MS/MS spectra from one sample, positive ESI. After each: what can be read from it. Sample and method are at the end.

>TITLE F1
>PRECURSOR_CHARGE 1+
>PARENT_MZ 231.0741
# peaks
moz=214.048; h=100; annotation=C10H9NNaO3+
moz=96.006; h=81; annotation=C2H3NNaO2+
moz=231.074; h=66; annotation=C10H12N2NaO3+ precursor
moz=158.058; h=27; annotation=C8H9NNaO+
moz=168.029; h=20
moz=164.921; h=14
moz=102.055; h=13; annotation=C4H8NO2+
moz=126.092; h=12; annotation=C7H12NO+
moz=186.113; h=12
moz=215.051; h=9
moz=139.003; h=8
moz=84.081; h=7; annotation=C5H10N+
moz=56.050; h=6; annotation=C3H6N+
moz=140.107; h=6
moz=142.087; h=6
moz=118.086; h=5
moz=86.097; h=5
moz=85.028; h=5; annotation=C4H5O2+
moz=70.065; h=4; annotation=C4H8N+
moz=173.079; h=4
moz=159.061; h=4
moz=100.076; h=4
moz=127.033; h=4
moz=223.048; h=4
moz=218.004; h=3
moz=92.997; h=3
moz=192.869; h=3
moz=127.095; h=3
moz=51.055; h=2
END
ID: Likely Kynurenine, Nc1ccccc1C(=O)CC(N)C(=O)O (C10H12N2O3, [M+Na]+). Class: Organooxygen compounds. RT 0.5 min.
Candidates for C10H12N2O3 [M+Na]+, with the chance of each: 0.83 Kynurenine, Nc1ccccc1C(=O)CC(N)C(=O)O; 0.17 something else

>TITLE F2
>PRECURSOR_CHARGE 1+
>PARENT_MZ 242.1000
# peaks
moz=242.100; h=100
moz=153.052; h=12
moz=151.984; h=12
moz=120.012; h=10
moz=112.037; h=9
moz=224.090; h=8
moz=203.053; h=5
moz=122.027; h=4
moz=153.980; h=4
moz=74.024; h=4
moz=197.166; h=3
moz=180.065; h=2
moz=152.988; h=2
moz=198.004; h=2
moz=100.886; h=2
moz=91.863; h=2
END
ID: Likely pantothenic acid, CC(C)(CO)C(O)C(=O)NCCC(=O)O (C9H17NO5, [M+Na]+). RT 0.6 min.

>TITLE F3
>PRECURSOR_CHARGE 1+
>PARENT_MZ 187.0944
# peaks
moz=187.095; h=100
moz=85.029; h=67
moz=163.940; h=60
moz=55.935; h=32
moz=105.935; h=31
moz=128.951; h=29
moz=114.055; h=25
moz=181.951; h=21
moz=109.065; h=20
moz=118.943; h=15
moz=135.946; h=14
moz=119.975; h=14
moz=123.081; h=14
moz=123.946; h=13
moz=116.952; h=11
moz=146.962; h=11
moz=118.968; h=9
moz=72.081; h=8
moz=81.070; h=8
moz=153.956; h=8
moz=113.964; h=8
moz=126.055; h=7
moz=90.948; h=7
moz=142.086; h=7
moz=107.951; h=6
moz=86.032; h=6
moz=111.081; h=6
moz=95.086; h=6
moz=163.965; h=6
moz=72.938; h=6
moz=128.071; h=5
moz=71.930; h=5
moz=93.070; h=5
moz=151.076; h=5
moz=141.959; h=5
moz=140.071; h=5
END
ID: By mass alone: 142.086 C7H12NO2+, 140.071 C7H10NO2+, 128.071 C6H10NO2+, 126.055 C6H8NO2+, 114.055 C5H8NO2+. RT 0.6 min.

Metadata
Source: Homo sapiens
Acquired on: Q Exactive
Study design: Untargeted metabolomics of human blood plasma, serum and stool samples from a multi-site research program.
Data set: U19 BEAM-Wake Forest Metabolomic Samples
Keywords: Serum, Plasma, Fecal
Repository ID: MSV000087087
